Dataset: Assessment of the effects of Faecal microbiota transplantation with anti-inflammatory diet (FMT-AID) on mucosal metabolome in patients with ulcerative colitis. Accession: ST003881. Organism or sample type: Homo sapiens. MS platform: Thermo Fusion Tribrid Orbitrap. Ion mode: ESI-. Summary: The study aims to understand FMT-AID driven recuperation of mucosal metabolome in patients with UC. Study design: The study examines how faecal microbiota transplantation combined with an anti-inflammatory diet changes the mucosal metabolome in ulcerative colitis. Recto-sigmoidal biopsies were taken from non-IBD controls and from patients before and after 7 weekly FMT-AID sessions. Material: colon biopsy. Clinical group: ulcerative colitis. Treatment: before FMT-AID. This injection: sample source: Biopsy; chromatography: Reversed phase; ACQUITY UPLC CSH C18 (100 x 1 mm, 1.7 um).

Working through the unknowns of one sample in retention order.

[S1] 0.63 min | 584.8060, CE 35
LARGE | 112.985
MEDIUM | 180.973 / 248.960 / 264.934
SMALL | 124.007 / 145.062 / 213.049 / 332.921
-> Likely inorganic or metal-containing ion. (p = 0.80)

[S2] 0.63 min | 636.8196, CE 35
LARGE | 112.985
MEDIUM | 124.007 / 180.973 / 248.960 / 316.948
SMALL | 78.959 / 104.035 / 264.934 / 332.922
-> Likely inorganic or metal-containing ion. (p = 0.80)

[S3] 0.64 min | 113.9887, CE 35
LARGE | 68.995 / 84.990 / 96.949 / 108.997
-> Ion formula probably C2F3O2-. The selected precursor is its M+1 isotope peak. (p = 0.80)

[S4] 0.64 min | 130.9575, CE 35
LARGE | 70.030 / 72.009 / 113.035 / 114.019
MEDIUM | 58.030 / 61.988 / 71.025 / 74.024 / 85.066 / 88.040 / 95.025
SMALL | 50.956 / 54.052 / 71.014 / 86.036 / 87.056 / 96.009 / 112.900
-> Unassigned.

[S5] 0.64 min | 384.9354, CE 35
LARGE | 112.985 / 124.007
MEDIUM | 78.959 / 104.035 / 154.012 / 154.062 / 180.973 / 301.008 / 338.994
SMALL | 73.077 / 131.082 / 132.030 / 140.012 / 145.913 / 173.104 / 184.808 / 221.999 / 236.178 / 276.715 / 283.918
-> Probably not a sample metabolite as such: salt cluster ion, C6H6O12Na5-. (p = 0.83)

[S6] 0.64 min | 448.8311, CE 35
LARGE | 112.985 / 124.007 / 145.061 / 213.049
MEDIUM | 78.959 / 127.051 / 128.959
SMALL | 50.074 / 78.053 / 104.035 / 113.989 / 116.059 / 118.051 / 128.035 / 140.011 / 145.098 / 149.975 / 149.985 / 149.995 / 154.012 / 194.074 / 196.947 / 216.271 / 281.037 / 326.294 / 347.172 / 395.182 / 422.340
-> Likely inorganic or metal-containing ion. A better scan would help confirm this. (p = 0.78)

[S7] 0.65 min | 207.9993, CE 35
LARGE | 78.959 [O3P- metaphosphate] / 124.007
MEDIUM | 79.957 / 140.011 [C2H7NO4P- phosphoethanolamine]
-> Likely Ethanolamine phosphate, NCCOP(=O)(O)O (C2H8NO4P, [M-H+HCOONa]-). Another ion of the same compound would help confirm this. (p = 0.82)

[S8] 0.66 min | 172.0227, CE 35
LARGE | 74.024 [C2H4NO2- glycinate] / 104.035 [C3H6NO3- (CHNaO2 lost)]
-> Likely SERINE, NC(CO)C(=O)O (C3H7NO3, [M-H+HCOONa]-). Another ion of the same compound would help confirm this. (p = 0.84)

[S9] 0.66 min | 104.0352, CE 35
LARGE | 74.024 [C2H4NO2- glycinate]
MEDIUM | 104.035 [C3H6NO3- precursor]
-> [M-H]- of C3H7NO3: SERINE, NC(CO)C(=O)O. (p = 0.91).
Structure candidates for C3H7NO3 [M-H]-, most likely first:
- SERINE, NC(CO)C(=O)O, p=0.91
- none of these, p=0.09

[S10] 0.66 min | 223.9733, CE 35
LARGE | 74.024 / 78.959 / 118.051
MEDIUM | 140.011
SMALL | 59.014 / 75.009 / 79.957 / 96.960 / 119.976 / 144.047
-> Likely inorganic or metal-containing ion. A better scan would help confirm this. (p = 0.78)

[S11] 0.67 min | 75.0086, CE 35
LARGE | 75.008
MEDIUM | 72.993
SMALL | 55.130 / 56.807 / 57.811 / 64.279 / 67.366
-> Ion formula C2H3O3-; adduct and structure open. A better scan would help confirm this.

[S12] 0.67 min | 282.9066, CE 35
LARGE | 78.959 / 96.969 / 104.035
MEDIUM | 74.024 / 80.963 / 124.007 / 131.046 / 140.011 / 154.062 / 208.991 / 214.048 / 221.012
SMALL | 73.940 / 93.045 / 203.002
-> Unknown. The spectrum may be mixed.

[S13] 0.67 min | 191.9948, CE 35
LARGE | 79.957 / 124.007 [C2H6NO3S- taurine]
SMALL | 130.017
-> Likely Taurine, NCCS(=O)(=O)O (C2H7NO3S, [M-H+HCOONa]-). Another ion of the same compound would help confirm this. (p = 0.77)

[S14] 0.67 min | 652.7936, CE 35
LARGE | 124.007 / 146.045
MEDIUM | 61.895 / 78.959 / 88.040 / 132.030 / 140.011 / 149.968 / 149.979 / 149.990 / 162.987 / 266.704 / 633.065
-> Likely inorganic or metal-containing ion. A better scan would help confirm this. (p = 0.78)

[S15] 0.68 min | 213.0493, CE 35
LARGE | 78.959 / 127.051 [C5H7N2O2- (piece *C(=O)C(N)CCC(N)=O)] / 145.061 [C5H9N2O3- (CHNaO2 lost)]
MEDIUM | 59.003 / 63.962 / 70.883 / 74.024 [C2H4NO2- glycinate] / 102.056 [C4H8NO2- (piece *CCC(N)C(=O)O)] / 108.012 / 109.040 [C5H5N2O-] / 122.965 / 128.035 [C5H6NO3- (CH4NNaO2 lost)] / 140.012 [C6H4O4-•] / 146.046 [C5H8NO4- (CH2NNaO lost)] / 148.981 / 166.980 / 169.028 / 171.165 / 206.874
SMALL | 97.121 / 102.958 / 172.796
-> Likely Glutamine, NC(=O)CCC(N)C(=O)O (C5H10N2O3, [M-H+HCOONa]-). Another ion of the same compound would help confirm this. (p = 0.82)

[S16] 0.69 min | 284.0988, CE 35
LARGE | 74.024 [C2H4NO2-] / 78.959 / 104.035 [C3H6NO3-]
MEDIUM | 96.969 / 124.007
SMALL | 145.062
-> Ion formula probably C9H18NO9-. (p = 0.60).
Structure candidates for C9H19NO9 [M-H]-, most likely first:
- NC(CO)C(=O)OC(O)C(O)C(O)C(O)C(O)CO (in silico), p=0.15
- none of these, p=0.85

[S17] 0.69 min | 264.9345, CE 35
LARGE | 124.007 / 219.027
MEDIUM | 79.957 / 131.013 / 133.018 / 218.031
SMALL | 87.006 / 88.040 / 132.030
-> Probably not a sample metabolite as such: salt cluster ion, C4H4O8Na2K-. A better scan would help confirm this. (p = 0.94)

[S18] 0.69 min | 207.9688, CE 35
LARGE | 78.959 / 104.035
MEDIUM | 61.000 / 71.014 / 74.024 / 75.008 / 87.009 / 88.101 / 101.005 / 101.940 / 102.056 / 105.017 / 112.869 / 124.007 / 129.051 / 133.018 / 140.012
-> Unassigned. The spectrum may be mixed.

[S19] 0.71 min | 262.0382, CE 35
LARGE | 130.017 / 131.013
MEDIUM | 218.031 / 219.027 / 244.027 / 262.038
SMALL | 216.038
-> Likely metal adduct ion. (p = 0.60)
